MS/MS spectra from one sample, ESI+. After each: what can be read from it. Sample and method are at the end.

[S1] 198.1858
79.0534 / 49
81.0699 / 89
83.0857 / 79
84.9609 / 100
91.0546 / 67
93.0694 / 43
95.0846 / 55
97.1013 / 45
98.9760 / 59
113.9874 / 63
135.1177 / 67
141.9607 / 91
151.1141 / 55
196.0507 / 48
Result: Tentative composition C12H24NO+. Some main peaks are unassigned, so the spectrum may be mixed. Observed at 359 s.

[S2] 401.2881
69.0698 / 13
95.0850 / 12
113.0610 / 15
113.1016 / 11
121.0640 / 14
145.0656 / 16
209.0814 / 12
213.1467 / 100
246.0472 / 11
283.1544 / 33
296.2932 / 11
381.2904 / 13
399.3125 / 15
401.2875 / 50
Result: By mass alone: 95.0850 C7H11+, 69.0698 C5H9+. Observed at 361 s.

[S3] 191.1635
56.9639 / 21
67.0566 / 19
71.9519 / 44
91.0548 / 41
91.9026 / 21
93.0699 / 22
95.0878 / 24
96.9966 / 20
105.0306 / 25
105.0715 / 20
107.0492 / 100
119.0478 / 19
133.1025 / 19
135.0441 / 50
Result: Unassigned. Observed at 362 s.

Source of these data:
Sample origin: Pseudomonas psychrophila
Run details: medium: 10% cheese curd agar; method: Bruker Impact II qTOF, 100% methanol; extract: acetonitrile; strain: JB418
Study: 20200311 Pseudomonas psychrophila sp JB418 MS2
Tags: Pseudomonas psychrophila
Repository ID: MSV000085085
